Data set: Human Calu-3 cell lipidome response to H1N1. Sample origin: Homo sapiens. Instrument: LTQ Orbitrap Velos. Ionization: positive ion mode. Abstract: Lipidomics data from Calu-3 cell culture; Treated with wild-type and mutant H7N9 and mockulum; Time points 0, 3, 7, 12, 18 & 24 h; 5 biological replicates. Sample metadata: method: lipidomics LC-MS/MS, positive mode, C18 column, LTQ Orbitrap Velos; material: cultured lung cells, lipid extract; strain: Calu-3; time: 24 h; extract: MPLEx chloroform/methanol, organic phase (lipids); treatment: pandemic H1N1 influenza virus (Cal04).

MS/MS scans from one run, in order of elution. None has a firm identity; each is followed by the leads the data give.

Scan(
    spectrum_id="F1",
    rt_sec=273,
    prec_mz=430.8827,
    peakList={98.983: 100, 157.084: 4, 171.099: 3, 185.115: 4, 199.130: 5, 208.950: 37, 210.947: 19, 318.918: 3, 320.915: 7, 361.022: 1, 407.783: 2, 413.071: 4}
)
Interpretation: Reads as inorganic or metal-containing ion.

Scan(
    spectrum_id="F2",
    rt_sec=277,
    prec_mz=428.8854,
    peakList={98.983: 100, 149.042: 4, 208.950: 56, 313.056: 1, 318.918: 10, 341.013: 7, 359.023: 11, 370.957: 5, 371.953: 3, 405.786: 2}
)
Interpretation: Reads as inorganic or metal-containing ion.

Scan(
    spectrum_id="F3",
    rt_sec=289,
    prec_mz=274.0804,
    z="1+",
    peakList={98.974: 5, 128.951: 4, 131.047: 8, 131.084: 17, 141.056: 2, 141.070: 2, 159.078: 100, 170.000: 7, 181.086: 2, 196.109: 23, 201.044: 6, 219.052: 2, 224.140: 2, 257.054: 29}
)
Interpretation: Precursor loses NH3 to 257.054. Tentative formulas, best first: C11H13N3NaO4+, score 0.18. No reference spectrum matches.

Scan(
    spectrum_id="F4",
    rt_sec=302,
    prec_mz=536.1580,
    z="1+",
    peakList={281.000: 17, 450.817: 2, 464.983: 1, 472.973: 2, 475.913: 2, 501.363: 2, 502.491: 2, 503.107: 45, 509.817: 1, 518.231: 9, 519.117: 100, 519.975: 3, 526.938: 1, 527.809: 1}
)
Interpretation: Reads as siloxane background ion. A better scan would help confirm this.

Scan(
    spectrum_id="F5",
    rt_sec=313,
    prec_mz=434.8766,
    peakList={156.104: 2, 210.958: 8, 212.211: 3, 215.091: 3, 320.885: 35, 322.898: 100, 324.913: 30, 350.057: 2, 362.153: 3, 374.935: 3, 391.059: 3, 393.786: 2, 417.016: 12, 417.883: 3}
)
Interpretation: Reads as inorganic or metal-containing ion.

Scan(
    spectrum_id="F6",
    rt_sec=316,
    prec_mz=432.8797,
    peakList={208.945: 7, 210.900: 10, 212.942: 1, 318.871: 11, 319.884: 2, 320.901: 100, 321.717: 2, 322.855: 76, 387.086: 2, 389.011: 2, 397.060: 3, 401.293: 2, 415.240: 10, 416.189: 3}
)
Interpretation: Reads as inorganic or metal-containing ion. A better scan would help confirm this.

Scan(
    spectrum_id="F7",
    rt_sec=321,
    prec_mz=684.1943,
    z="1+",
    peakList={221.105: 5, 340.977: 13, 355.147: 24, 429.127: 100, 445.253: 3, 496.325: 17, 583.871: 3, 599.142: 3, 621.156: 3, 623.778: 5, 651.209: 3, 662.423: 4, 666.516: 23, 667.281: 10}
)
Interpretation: Reads as siloxane background ion. A better scan would help confirm this.

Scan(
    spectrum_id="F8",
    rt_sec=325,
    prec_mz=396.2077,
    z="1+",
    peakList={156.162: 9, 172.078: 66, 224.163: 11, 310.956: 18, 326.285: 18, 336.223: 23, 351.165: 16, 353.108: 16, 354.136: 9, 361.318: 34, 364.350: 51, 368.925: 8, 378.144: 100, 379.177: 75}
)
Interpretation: Ion formula probably C23H27FN3O2+. A better scan would help confirm this. Some main peaks are unassigned, so the spectrum may be mixed.

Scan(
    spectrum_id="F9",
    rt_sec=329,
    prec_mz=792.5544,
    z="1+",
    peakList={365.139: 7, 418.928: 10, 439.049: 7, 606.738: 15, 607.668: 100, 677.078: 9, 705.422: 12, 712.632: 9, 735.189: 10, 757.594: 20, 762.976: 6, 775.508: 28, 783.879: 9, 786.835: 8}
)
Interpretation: Ion formula probably C45H79NO8P+. Some main peaks are unassigned, so the spectrum may be mixed.

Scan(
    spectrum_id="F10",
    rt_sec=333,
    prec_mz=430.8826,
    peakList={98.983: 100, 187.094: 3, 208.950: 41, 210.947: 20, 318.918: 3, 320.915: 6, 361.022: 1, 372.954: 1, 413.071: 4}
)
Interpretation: Reads as inorganic or metal-containing ion.

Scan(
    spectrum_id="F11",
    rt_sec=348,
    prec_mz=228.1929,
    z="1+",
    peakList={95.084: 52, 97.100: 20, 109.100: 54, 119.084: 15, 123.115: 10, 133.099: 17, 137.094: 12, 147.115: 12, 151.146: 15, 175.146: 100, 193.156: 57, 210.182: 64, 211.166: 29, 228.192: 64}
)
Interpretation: Precursor loses NH3 to 211.166, H2O to 210.182, H2O + NH3 to 193.156. Formula: undetermined. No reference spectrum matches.

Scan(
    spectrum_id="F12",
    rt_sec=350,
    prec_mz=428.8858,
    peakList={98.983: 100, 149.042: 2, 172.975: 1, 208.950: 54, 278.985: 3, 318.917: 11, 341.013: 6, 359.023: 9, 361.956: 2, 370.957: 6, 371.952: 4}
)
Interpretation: Reads as inorganic or metal-containing ion.

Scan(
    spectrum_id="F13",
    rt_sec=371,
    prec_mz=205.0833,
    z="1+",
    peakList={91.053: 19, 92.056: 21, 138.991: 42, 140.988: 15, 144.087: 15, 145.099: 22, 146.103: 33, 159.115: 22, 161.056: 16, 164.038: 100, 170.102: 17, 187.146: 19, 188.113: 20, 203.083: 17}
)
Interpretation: Ion formula probably C10H14NaO3+. The call may need more than this one scan.

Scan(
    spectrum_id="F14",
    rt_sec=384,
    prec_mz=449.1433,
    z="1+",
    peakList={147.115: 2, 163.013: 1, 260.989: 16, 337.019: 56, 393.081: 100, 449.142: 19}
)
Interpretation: Precursor loses C4H8 to 393.081. Tentative formulas, best first: C22H25O10+, score 0.74. Under C22H25O10+: assigned ions: 393.081 C18H17O10+, 337.019 C14H9O10+, 260.989 C8H5O10+. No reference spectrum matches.

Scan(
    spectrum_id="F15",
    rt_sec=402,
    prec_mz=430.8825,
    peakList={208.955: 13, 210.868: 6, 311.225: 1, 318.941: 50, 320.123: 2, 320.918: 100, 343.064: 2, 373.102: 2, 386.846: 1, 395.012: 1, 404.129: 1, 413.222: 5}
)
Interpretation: Reads as inorganic or metal-containing ion. A better scan would help confirm this.

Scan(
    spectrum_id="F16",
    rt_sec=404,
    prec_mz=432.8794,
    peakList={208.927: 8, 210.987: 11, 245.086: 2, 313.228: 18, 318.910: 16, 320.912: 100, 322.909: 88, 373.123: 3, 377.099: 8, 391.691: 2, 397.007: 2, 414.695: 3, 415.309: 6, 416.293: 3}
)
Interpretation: Reads as inorganic or metal-containing ion.

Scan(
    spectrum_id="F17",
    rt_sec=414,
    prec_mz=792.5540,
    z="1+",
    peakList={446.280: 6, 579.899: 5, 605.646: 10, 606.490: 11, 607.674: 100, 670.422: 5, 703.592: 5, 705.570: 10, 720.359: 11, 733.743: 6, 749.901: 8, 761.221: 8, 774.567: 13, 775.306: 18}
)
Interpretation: Ion formula probably C45H79NO8P+. Some main peaks are unassigned, so the spectrum may be mixed.

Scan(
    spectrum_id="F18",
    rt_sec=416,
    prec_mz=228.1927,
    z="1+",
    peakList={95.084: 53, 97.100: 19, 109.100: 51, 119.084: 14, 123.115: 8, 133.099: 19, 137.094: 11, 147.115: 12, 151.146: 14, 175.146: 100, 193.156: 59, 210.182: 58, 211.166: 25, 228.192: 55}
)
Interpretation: Precursor loses NH3 to 211.166, H2O to 210.182, H2O + NH3 to 193.156. Formula: undetermined. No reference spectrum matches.

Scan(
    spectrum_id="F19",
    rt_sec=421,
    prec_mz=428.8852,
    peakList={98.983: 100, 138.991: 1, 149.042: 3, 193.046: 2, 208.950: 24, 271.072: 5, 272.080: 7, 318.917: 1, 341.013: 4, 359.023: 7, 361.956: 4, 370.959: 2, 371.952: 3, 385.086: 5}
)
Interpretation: Reads as inorganic or metal-containing ion.

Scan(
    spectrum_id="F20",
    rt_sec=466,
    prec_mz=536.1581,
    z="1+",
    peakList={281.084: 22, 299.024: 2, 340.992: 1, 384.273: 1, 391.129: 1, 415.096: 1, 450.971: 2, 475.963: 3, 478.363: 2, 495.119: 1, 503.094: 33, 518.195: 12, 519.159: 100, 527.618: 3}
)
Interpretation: Reads as siloxane background ion. A better scan would help confirm this.

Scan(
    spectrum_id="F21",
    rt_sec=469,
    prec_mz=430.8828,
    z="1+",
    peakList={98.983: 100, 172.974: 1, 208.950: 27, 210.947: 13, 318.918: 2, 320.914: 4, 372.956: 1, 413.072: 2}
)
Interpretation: Reads as inorganic or metal-containing ion.

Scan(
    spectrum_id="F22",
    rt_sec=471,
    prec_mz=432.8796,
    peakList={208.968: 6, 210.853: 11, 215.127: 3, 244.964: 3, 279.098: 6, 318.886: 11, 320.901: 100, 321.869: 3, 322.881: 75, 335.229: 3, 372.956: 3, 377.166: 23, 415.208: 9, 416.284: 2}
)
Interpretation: Reads as inorganic or metal-containing ion. A better scan would help confirm this.

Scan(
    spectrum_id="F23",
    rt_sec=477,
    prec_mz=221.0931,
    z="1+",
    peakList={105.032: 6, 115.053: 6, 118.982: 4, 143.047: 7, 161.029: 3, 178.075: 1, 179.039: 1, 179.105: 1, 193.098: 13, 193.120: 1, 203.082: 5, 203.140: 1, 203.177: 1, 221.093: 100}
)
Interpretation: Precursor loses H2O to 203.082, CO to 193.098, C6H6 to 143.047. Formula: undetermined. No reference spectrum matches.

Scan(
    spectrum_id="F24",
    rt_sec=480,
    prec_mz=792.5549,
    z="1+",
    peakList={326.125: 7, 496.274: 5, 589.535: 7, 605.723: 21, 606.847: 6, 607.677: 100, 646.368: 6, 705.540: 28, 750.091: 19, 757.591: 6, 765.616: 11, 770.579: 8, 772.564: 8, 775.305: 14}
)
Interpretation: Ion formula probably C45H79NO8P+. Some main peaks are unassigned, so the spectrum may be mixed.

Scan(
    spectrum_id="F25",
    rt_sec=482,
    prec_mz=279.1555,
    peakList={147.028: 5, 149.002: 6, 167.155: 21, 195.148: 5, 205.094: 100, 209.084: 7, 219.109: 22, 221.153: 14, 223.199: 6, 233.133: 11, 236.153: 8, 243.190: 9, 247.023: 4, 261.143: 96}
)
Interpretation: Tentative formulas, best first: C11H23N2O6+, score 0.79. Top candidate: [M+H]+ of C11H22N2O6. Under C11H23N2O6+: fragments: 261.143 C11H21N2O5+, 167.155 C10H19N2+, 147.028 C5H7O5+. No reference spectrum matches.

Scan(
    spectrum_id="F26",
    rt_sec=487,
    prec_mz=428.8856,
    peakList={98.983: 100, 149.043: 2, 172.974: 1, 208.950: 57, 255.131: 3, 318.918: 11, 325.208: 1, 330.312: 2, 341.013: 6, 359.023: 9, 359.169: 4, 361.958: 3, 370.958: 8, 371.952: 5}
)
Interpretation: Reads as inorganic or metal-containing ion.

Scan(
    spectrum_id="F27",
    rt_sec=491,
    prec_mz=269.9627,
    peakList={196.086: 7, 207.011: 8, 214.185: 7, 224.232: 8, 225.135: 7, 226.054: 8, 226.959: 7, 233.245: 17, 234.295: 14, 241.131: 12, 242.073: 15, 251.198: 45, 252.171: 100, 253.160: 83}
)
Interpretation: Reads as inorganic or metal-containing ion. A better scan would help confirm this.

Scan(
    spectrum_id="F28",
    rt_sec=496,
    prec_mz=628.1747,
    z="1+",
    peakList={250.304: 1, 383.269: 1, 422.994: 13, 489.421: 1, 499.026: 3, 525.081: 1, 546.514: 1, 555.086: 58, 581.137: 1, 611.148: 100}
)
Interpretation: Precursor loses NH3 to 611.148. Tentative formulas, best first: C29H30N3O13+, score 0.23. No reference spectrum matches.

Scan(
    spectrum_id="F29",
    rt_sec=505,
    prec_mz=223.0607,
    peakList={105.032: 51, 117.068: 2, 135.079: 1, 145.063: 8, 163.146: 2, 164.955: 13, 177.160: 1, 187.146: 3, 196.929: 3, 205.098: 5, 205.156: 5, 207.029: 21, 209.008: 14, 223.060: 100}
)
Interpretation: Tentative formulas, best first: C12H7N4O+, score 0.11. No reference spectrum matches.
